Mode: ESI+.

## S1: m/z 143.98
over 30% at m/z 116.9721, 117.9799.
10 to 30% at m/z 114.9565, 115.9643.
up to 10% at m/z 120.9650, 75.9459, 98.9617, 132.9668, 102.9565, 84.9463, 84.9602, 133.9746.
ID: Reads as inorganic or metal-containing ion. (p = 0.80). RT = 11.9 min

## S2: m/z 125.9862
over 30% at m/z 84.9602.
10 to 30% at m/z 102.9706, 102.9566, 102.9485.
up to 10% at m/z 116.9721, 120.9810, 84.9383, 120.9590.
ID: Reads as inorganic or metal-containing ion. (p = 0.80). RT = 11.9 min

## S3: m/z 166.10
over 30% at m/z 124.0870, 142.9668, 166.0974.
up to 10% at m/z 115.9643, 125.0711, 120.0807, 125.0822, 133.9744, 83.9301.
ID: No confident match or formula. RT = 11.9 min

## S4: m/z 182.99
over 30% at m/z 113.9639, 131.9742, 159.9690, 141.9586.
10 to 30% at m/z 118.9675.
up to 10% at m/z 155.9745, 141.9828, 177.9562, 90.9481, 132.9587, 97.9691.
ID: Reads as inorganic or metal-containing ion. (p = 0.80). RT = 11.9 min

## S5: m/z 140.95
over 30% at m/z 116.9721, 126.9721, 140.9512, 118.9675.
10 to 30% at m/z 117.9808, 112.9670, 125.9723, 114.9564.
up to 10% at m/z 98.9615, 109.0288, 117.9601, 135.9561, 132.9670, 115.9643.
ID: Reads as inorganic or metal-containing ion. (p = 0.80). RT = 11.9 min

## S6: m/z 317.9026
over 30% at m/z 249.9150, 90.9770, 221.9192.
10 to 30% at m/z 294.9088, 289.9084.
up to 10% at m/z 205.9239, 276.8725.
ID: Reads as inorganic or metal-containing ion. (p = 0.80). RT = 11.9 min

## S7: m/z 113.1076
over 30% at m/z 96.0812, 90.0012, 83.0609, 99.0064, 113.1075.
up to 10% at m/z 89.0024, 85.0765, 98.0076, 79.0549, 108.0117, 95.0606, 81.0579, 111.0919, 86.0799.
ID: Fragments with one fitting formula: 96.0812 C6H10N+, 85.0765 C4H9N2+, 83.0609 C4H7N2+. RT = 11.8 min

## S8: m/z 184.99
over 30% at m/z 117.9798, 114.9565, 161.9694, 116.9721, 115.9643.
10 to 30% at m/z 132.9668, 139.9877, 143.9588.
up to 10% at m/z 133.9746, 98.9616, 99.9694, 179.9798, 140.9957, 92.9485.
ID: Reads as inorganic or metal-containing ion. (p = 0.80). RT = 11.9 min

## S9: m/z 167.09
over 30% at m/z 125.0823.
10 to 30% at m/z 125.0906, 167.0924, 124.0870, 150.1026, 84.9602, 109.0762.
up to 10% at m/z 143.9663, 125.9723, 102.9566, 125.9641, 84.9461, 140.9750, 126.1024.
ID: Fragments with one fitting formula: 125.0823 C5H9N4+. RT = 11.8 min

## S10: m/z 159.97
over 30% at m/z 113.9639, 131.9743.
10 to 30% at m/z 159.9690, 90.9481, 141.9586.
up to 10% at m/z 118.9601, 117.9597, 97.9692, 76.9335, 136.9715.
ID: Reads as inorganic or metal-containing ion. (p = 0.80). RT = 12.0 min

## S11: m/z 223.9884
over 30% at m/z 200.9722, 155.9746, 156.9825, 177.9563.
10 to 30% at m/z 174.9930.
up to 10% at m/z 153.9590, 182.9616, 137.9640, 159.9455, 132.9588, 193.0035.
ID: Reads as inorganic or metal-containing ion. (p = 0.80). RT = 11.9 min

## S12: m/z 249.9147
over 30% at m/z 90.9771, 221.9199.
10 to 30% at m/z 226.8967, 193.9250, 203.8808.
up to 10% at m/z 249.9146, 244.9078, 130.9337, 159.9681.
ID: Reads as inorganic or metal-containing ion. (p = 0.80). RT = 11.9 min

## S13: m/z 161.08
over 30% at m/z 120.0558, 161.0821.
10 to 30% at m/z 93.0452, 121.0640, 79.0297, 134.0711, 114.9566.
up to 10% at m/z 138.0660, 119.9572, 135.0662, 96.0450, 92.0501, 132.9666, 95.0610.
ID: Fragments with one fitting formula: 134.0711 C7H8N3+, 93.0452 C5H5N2+, 79.0297 C4H3N2+. RT = 11.8 min

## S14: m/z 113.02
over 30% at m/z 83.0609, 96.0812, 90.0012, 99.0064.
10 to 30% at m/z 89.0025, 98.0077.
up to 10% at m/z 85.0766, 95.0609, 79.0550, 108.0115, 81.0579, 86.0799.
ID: Unassigned. RT = 11.8 min

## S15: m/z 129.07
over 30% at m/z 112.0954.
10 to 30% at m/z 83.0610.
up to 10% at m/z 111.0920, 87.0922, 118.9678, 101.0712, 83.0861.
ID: Unknown. RT = 11.8 min

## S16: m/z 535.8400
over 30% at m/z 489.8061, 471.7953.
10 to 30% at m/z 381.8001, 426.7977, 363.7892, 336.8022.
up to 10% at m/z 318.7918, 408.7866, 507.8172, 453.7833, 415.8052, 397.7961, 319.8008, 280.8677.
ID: Reads as inorganic or metal-containing ion. (p = 0.80). RT = 11.8 min

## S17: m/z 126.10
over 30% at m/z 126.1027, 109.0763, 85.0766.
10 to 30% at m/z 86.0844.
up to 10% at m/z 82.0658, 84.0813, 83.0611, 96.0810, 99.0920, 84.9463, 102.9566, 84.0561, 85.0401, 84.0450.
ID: Not annotated. RT = 11.8 min

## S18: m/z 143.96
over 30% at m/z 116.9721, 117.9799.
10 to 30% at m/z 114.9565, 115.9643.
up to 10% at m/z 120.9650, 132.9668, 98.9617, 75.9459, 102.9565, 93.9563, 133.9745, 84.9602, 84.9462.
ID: Reads as inorganic or metal-containing ion. (p = 0.80). RT = 11.9 min

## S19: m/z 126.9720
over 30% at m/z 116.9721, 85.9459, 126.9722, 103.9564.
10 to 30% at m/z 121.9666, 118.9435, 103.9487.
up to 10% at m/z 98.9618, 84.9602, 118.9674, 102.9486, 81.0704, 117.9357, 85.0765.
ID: Reads as inorganic or metal-containing ion. (p = 0.80). RT = 11.9 min

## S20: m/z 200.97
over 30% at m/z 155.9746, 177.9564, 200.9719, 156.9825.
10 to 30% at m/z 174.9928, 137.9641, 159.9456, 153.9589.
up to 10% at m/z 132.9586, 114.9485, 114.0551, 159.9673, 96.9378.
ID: Reads as inorganic or metal-containing ion. (p = 0.80). RT = 11.9 min

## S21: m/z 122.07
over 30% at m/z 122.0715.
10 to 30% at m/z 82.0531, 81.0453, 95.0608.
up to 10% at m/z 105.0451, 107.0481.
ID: Fragments with one fitting formula: 105.0451 C6H5N2+, 95.0608 C5H7N2+, 81.0453 C4H5N2+. RT = 11.8 min

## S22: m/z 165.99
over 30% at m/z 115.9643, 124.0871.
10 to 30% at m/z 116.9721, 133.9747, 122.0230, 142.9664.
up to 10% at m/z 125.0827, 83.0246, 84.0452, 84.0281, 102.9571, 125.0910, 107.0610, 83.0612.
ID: Reads as inorganic or metal-containing ion. This scan alone may not settle the call. (p = 0.78). RT = 11.8 min

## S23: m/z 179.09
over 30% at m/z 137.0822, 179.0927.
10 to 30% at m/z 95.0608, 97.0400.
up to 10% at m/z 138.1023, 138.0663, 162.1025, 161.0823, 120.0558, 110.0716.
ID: Fragments with one fitting formula: 137.0822 C6H9N4+, 97.0400 C4H5N2O+, 95.0608 C5H7N2+. RT = 11.8 min

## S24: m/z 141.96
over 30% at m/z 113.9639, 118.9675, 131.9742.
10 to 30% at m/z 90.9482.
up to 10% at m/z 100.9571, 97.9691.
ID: Reads as inorganic or metal-containing ion. (p = 0.80). RT = 11.9 min

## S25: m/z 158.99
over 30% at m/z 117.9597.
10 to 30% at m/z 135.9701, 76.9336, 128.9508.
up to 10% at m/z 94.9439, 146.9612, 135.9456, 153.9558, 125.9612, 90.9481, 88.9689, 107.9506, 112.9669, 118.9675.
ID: Reads as inorganic or metal-containing ion. (p = 0.80). RT = 11.9 min

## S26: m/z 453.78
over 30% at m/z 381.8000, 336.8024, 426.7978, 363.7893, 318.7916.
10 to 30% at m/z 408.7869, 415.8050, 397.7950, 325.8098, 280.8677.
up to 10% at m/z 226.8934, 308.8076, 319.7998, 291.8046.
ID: Reads as inorganic or metal-containing ion. (p = 0.80). RT = 11.8 min

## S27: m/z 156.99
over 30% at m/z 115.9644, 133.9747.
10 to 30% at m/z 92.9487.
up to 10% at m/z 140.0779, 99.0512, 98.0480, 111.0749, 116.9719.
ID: Reads as inorganic or metal-containing ion. This scan alone may not settle the call. (p = 0.63). RT = 11.8 min

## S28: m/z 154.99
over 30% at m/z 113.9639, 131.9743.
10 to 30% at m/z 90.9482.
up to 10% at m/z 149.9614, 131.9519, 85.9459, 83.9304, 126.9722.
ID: Reads as inorganic or metal-containing ion. (p = 0.80). RT = 12.0 min

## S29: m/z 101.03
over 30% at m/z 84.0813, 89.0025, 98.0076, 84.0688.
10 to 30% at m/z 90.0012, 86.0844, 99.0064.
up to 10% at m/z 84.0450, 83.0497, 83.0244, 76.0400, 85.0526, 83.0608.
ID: No confident match or formula. RT = 11.8 min

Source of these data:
Sample origin: Homo sapiens
Acquired on: Q Exactive
Material: feces
Method: Q Exactive
Title: AMG SeedGrant
Tags: fecal, American gut, uk gut
Repository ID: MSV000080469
